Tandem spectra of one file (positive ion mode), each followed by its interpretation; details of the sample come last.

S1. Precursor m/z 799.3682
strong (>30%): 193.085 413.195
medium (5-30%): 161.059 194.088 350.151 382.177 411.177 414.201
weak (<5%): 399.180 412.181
Ion C44H56NaO12+, likely [2M+Na]+ of C22H28O6; structure open. This ion alone may not settle the call. Confidence 0.77. Retention time: 6.7 min.
Annotated peaks: 413.195 C24H29O6+ | 399.180 C23H27O6+ | 382.177 C23H26O5+• | 193.085 C11H13O3+ | 161.059 C10H9O2+

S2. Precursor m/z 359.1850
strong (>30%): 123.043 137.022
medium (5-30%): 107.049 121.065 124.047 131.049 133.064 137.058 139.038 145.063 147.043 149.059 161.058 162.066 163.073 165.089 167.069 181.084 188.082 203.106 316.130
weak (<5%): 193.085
[M+H]+ of C21H26O5; probably Malabaricone C, O=C(CCCCCCCCc1ccc(O)c(O)c1)c1c(O)cccc1O or a near isomer. Confidence 0.90. Retention time: 6.7 min.
Possible structures for C21H26O5 [M+H]+ (probability): Malabaricone C, O=C(CCCCCCCCc1ccc(O)c(O)c1)c1c(O)cccc1O (0.27) | other (0.73)
Annotated peaks: 203.106 C13H15O2+ | 193.085 C11H13O3+ | 188.082 C12H12O2+• | 181.084 C10H13O3+ | 167.069 C9H11O3+ | 165.089 C10H13O2+ | 163.073 C10H11O2+ | 162.066 C10H10O2+• | 161.058 C10H9O2+ | 149.059 C9H9O2+ | 147.043 C9H7O2+ | 145.063 C10H9O+ | 139.038 C7H7O3+ | 137.058 C8H9O2+ | 137.022 C7H5O3+ | 133.064 C9H9O+ | 131.049 C9H7O+ | 123.043 C7H7O2+ | 121.065 C8H9O+ | 107.049 C7H7O+

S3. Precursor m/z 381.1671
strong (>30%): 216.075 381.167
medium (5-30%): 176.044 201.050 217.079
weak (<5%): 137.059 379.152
Tentatively C=CCc1cc(OC)c(OC(C)Cc2ccc(O)c(OC)c2)c(OC)c1 or a related isomer (C21H26O5, [M+Na]+). Confidence 0.51. Retention time: 6.7 min.
Possible structures for C21H26O5 [M+Na]+ (probability): C=CCc1cc(OC)c(OC(C)Cc2ccc(O)c(OC)c2)c(OC)c1 (0.40) | C=CCc1cc(OC)c(OC(C)C(O)c2cccc(OC)c2)c(OC)c1 (in silico) (0.05) | other (0.55)
Annotated peaks: 381.167 C21H26NaO5+ precursor | 216.075 C11H13NaO3+• | 201.050 C10H10NaO3+ | 137.059 C8H9O2+

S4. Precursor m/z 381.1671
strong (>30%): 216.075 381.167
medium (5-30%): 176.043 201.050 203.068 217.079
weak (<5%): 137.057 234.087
Tentatively C=CCc1cc(OC)c(OC(C)Cc2ccc(O)c(OC)c2)c(OC)c1 or a related isomer (C21H26O5, [M+Na]+). Confidence 0.51. Retention time: 6.8 min.
Possible structures for C21H26O5 [M+Na]+ (probability): C=CCc1cc(OC)c(OC(C)Cc2ccc(O)c(OC)c2)c(OC)c1 (0.40) | C=CCc1cc(OC)c(OC(C)C(O)c2cccc(OC)c2)c(OC)c1 (in silico) (0.05) | other (0.55)
Annotated peaks: 381.167 C21H26NaO5+ precursor | 216.075 C11H13NaO3+• | 203.068 C10H12NaO3+ | 201.050 C10H10NaO3+ | 137.057 C6H10NaO2+

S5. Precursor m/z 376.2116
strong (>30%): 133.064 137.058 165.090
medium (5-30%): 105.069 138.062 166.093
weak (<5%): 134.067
Tentatively C=CCc1cc(OC)c(OC(C)Cc2ccc(O)c(OC)c2)c(OC)c1 (C21H26O5, [M+NH4]+). Class: Phenols. Confidence 0.65. Retention time: 6.8 min.
Possible structures for C21H26O5 [M+NH4]+ (probability): C=CCc1cc(OC)c(OC(C)Cc2ccc(O)c(OC)c2)c(OC)c1 (0.65) | other (0.35)
Annotated peaks: 165.090 C10H13O2+ | 137.058 C8H9O2+ | 133.064 C9H9O+ | 105.069 C8H9+

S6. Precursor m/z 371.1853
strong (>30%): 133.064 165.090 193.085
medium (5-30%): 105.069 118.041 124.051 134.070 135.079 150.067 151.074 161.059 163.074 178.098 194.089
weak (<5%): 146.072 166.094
Tentatively C=CCc1cc(OC)c(OC(C)C(O)c2ccc(OC)c(OC)c2)c(OC)c1 (C22H28O6, [M+H-H2O]+). Confidence 0.56. Retention time: 6.9 min.
Possible structures for C22H28O6 [M+H-H2O]+ (probability): C=CCc1cc(OC)c(OC(C)C(O)c2ccc(OC)c(OC)c2)c(OC)c1 (0.56) | C=CCc1cc(OC)c(OC(C)C(OC)c2ccc(O)c(OC)c2)c(OC)c1 (0.11) | other (0.33)
Annotated peaks: 193.085 C11H13O3+ | 178.098 C11H14O2+• | 165.090 C10H13O2+ | 163.074 C10H11O2+ | 161.059 C10H9O2+ | 151.074 C9H11O2+ | 150.067 C9H10O2+• | 135.079 C9H11O+ | 133.064 C9H9O+ | 124.051 C7H8O2+• | 118.041 C8H6O+• | 105.069 C8H9+

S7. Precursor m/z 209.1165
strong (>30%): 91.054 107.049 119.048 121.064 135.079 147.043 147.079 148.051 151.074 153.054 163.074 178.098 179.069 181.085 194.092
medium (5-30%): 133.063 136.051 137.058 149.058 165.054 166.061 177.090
Ion C12H17O3+, likely [M+H]+ of C12H16O3; structure open. Confidence 0.73. Retention time: 7.2 min.
Possible structures for C12H16O3 [M+H]+ (probability): Isoelemicin, CC=Cc1cc(OC)c(OC)c(OC)c1 (0.37) | alpha-Asarone, CC=Cc1cc(OC)c(OC)cc1OC (0.17) | other (0.46)
Annotated peaks: 194.092 C11H14O3+• | 181.085 C10H13O3+ | 179.069 C10H11O3+ | 178.098 C11H14O2+• | 177.090 C11H13O2+ | 166.061 C9H10O3+• | 165.054 C9H9O3+ | 163.074 C10H11O2+ | 153.054 C8H9O3+ | 151.074 C9H11O2+ | 149.058 C9H9O2+ | 148.051 C9H8O2+• | 147.079 C10H11O+ | 147.043 C9H7O2+ | 137.058 C8H9O2+ | 136.051 C8H8O2+• | 135.079 C9H11O+ | 133.063 C9H9O+ | 121.064 C8H9O+ | 119.048 C8H7O+ | 107.049 C7H7O+ | 91.054 C7H7+

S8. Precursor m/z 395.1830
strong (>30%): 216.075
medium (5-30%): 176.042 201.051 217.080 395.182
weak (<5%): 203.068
Tentatively C=CCc1cc(OC)c(OC(C)Cc2ccc(OC)c(OC)c2)c(OC)c1 (C22H28O5, [M+Na]+). Confidence 0.54. Retention time: 7.2 min.
Possible structures for C22H28O5 [M+Na]+ (probability): C=CCc1cc(OC)c(OC(C)Cc2ccc(OC)c(OC)c2)c(OC)c1 (0.54) | other (0.46)
Annotated peaks: 395.182 C22H28NaO5+ precursor | 216.075 C11H13NaO3+• | 201.051 C10H10NaO3+

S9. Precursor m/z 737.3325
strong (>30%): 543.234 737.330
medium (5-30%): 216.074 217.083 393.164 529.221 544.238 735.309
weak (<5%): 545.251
Ion C42H50NaO10+, likely [M+Na]+ of C42H50O10; structure open. Confidence 0.73. Retention time: 7.7 min.
Annotated peaks: 737.330 C42H50NaO10+ precursor | 544.238 C31H37NaO7+• | 216.074 C11H13NaO3+•

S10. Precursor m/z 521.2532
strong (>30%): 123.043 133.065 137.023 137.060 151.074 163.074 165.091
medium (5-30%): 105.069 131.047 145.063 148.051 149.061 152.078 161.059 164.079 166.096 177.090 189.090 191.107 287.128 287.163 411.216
Ion C31H37O7+, likely [M+H]+ of C31H36O7; structure open. Confidence 0.83. Retention time: 7.7 min.
Annotated peaks: 411.216 C25H31O5+ | 287.163 C18H23O3+ | 287.128 C17H19O4+ | 191.107 C12H15O2+ | 189.090 C12H13O2+ | 177.090 C11H13O2+ | 165.091 C10H13O2+ | 163.074 C10H11O2+ | 161.059 C10H9O2+ | 151.074 C9H11O2+ | 137.060 C8H9O2+ | 137.023 C7H5O3+ | 133.065 C9H9O+ | 131.047 C9H7O+ | 123.043 C7H7O2+ | 105.069 C8H9+

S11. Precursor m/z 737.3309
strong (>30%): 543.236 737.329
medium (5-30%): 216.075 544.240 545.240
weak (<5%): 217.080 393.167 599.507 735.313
Ion C42H50NaO10+, likely [M+Na]+ of C42H50O10; structure open. Confidence 0.73. Retention time: 7.7 min.
Annotated peaks: 737.329 C42H50NaO10+ precursor | 216.075 C11H13NaO3+•

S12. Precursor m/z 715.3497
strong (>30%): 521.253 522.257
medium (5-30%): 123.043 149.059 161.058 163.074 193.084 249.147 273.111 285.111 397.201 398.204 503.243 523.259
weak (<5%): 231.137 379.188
Best ion formula, uncertain: C42H51O10+. Confidence 0.68. Retention time: 7.9 min.
Annotated peaks: 521.253 C31H37O7+ | 503.243 C31H35O6+ | 397.201 C24H29O5+ | 379.188 C24H27O4+ | 285.111 C17H17O4+ | 273.111 C16H17O4+ | 249.147 C15H21O3+ | 231.137 C15H19O2+ | 193.084 C11H13O3+ | 163.074 C10H11O2+ | 161.058 C10H9O2+ | 149.059 C9H9O2+ | 123.043 C7H7O2+

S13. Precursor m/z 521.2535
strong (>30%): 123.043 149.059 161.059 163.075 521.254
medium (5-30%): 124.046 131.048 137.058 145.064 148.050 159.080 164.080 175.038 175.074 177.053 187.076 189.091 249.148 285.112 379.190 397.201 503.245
Best ion formula, uncertain: C31H37O7+. Confidence 0.69. Retention time: 7.9 min.
Annotated peaks: 521.254 C31H37O7+ precursor | 397.201 C24H29O5+ | 379.190 C24H27O4+ | 285.112 C17H17O4+ | 249.148 C15H21O3+ | 189.091 C12H13O2+ | 177.053 C10H9O3+ | 175.074 C11H11O2+ | 175.038 C10H7O3+ | 163.075 C10H11O2+ | 161.059 C10H9O2+ | 159.080 C11H11O+ | 149.059 C9H9O2+ | 145.064 C10H9O+ | 137.058 C8H9O2+ | 131.048 C9H7O+ | 123.043 C7H7O2+

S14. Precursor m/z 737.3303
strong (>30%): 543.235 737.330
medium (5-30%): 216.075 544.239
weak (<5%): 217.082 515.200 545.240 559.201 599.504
Ion C42H50NaO10+, likely [M+Na]+ of C42H50O10; structure open. Confidence 0.72. Retention time: 7.9 min.
Annotated peaks: 737.330 C42H50NaO10+ precursor | 217.082 C11H14NaO3+ | 216.075 C11H13NaO3+•

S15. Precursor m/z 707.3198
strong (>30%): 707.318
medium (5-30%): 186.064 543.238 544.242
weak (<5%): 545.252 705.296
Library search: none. Candidate ion formulas, none certain: C41H48NaO9+, score 0.09. Retention time: 7.9 min.

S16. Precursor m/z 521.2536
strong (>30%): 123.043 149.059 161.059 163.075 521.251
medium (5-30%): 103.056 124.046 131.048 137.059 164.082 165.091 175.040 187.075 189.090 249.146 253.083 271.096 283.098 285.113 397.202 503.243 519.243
Best ion formula, uncertain: C31H37O7+. Confidence 0.69. Retention time: 8.0 min.
Annotated peaks: 521.251 C31H37O7+ precursor | 503.243 C31H35O6+ | 397.202 C24H29O5+ | 285.113 C17H17O4+ | 271.096 C16H15O4+ | 253.083 C16H13O3+ | 249.146 C15H21O3+ | 189.090 C12H13O2+ | 187.075 C12H11O2+ | 165.091 C10H13O2+ | 163.075 C10H11O2+ | 161.059 C10H9O2+ | 149.059 C9H9O2+ | 137.059 C8H9O2+ | 131.048 C9H7O+ | 123.043 C7H7O2+

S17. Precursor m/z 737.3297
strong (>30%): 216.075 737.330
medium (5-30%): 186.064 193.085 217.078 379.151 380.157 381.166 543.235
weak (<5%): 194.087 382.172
Best ion formula, uncertain: C42H50NaO10+. This scan alone may not settle the call. Confidence 0.68. Retention time: 8.2 min.
Annotated peaks: 737.330 C42H50NaO10+ precursor | 216.075 C11H13NaO3+• | 193.085 C11H13O3+ | 186.064 C10H11NaO2+•

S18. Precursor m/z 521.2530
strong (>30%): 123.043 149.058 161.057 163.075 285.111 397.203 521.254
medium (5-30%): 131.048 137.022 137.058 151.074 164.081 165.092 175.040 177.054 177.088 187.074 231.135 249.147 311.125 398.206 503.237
Best ion formula, uncertain: C31H37O7+. Confidence 0.69. Retention time: 8.4 min.
Annotated peaks: 521.254 C31H37O7+ precursor | 503.237 C31H35O6+ | 311.125 C19H19O4+ | 285.111 C17H17O4+ | 249.147 C15H21O3+ | 187.074 C12H11O2+ | 177.054 C10H9O3+ | 163.075 C10H11O2+ | 151.074 C9H11O2+ | 149.058 C9H9O2+ | 137.058 C8H9O2+ | 137.022 C7H5O3+ | 131.048 C9H7O+ | 123.043 C7H7O2+

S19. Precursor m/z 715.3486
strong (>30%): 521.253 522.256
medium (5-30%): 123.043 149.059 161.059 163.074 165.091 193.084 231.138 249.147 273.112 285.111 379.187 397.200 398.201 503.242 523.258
Best ion formula, uncertain: C42H51O10+. Confidence 0.68. Retention time: 8.4 min.
Annotated peaks: 521.253 C31H37O7+ | 503.242 C31H35O6+ | 397.200 C24H29O5+ | 379.187 C24H27O4+ | 285.111 C17H17O4+ | 273.112 C16H17O4+ | 249.147 C15H21O3+ | 231.138 C15H19O2+ | 193.084 C11H13O3+ | 165.091 C10H13O2+ | 163.074 C10H11O2+ | 161.059 C10H9O2+ | 149.059 C9H9O2+ | 123.043 C7H7O2+

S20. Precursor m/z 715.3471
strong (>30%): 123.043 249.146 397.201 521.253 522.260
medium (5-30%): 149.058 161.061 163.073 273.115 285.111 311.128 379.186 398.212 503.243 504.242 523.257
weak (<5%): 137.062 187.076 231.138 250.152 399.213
Best ion formula, uncertain: C42H51O10+. Confidence 0.68. Retention time: 8.5 min.
Annotated peaks: 522.260 C31H38O7+• | 521.253 C31H37O7+ | 503.243 C31H35O6+ | 399.213 C24H31O5+ | 397.201 C24H29O5+ | 379.186 C24H27O4+ | 311.128 C19H19O4+ | 285.111 C17H17O4+ | 273.115 C9H21O9+ | 249.146 C15H21O3+ | 231.138 C15H19O2+ | 149.058 C9H9O2+ | 123.043 C7H7O2+

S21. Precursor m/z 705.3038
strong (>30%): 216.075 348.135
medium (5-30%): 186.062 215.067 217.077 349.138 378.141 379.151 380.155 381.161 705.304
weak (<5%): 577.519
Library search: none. Formula: undetermined. Retention time: 8.6 min.

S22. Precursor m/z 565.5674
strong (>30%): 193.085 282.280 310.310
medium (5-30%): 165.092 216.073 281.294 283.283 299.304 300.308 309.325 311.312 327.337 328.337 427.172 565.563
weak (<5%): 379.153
Tentatively N-[2-(hexadecanoylamino)ethyl]octadecanamide, CCCCCCCCCCCCCCCCCC(=O)NCCNC(=O)CCCCCCCCCCCCCCC or a related isomer (C36H72N2O2, [M+H]+). Confidence 0.52. Retention time: 8.8 min.
Possible structures for C36H72N2O2 [M+H]+ (probability): N-[2-(hexadecanoylamino)ethyl]octadecanamide, CCCCCCCCCCCCCCCCCC(=O)NCCNC(=O)CCCCCCCCCCCCCCC (0.42) | other (0.58)
Annotated peaks: 565.563 C36H73N2O2+ precursor | 327.337 C20H43N2O+ | 310.310 C20H40NO+ | 309.325 C20H41N2+ | 299.304 C18H39N2O+ | 282.280 C18H36NO+ | 281.294 C18H37N2+

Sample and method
Source given for the study: food metagenome
MS platform: maXis
Preparation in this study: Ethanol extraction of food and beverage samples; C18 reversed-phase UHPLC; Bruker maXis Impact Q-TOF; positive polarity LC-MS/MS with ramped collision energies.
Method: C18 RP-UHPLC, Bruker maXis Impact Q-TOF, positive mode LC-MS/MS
Material: food and beverage
Extract: ethanol
Data set: Global Foodomics dataset 3500
Keywords: food
Repository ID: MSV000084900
